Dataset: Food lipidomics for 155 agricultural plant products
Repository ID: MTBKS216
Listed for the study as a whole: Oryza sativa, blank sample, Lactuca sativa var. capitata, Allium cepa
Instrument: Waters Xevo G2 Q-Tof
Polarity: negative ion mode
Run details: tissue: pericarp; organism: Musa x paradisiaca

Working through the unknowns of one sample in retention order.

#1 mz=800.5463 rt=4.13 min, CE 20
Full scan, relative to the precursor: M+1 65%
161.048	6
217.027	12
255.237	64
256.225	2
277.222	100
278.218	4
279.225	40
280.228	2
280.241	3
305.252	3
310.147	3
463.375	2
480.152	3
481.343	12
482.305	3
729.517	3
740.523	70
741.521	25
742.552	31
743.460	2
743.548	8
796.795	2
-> Composition C43H79NO10P-; not identified further. Much of the strong signal is not assigned to this ion.

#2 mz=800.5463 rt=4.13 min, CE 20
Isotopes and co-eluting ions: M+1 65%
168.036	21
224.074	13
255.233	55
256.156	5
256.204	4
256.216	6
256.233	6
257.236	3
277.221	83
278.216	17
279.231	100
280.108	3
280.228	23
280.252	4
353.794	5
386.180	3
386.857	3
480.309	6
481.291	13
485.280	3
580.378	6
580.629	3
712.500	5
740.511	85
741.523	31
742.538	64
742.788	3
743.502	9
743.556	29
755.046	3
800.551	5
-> C43H79NO10P-; most likely C42H78NO8P as [M+HCOO]-. No structure assigned. Class: Glycerophospholipids. Estimated probability 0.89.
Assigned peaks: 224.074 = C14H10NO2-; 255.233 = C16H31O2-; 256.156 = C13H22NO4-; 279.231 = C18H31O2-; 280.228 = C17H30NO2-; 480.309 = C23H47NO7P-; 481.291 = C23H46O8P-; 580.378 = C32H55NO6P-; 742.538 = C41H77NO8P-; 800.551 = C43H79NO10P- precursor

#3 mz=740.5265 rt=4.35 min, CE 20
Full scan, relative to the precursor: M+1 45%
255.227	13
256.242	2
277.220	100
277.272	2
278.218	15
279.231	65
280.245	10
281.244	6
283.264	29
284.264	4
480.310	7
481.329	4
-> Composition C41H75NO8P-; not identified further. A better scan would help confirm this.

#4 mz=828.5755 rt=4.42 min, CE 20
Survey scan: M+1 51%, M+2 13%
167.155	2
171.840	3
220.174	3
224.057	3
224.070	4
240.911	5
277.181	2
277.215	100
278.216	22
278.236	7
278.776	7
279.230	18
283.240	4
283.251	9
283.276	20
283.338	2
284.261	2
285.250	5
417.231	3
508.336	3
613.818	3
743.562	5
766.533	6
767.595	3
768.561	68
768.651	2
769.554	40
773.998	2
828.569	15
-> Tentatively the lipid PC 36:3 (C44H82NO8P, [M+HCOO]-).

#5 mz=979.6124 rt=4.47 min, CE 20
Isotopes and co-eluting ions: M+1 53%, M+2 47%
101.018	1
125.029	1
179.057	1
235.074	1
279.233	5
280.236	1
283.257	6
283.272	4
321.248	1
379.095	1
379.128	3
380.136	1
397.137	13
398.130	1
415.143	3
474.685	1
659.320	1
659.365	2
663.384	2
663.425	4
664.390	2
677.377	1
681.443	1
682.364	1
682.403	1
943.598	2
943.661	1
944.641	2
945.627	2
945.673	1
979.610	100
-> Precursor loses H2S to 945.627, 2 H2O to 943.598. No formula scored well. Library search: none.

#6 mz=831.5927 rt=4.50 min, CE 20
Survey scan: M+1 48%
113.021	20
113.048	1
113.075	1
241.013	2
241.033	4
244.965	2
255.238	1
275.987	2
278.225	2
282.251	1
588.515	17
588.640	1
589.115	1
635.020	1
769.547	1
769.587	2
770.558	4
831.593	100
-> Tentative composition C45H85NO10P-. The selected precursor is its M+1 isotope peak.

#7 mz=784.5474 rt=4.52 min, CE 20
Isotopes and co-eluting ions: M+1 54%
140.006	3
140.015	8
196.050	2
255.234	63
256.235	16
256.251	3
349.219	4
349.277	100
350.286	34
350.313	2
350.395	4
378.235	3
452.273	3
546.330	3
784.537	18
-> Tentatively the lipid PE 38:3;O (C43H80NO9P, [M-H]-). Estimated probability 0.52.
Assigned peaks: 255.234 = C16H31O2-

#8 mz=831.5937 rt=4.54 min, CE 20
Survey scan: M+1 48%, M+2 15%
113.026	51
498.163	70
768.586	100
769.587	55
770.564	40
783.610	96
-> Tentative composition C45H85NO10P-. The selected precursor is its M+1 isotope peak.
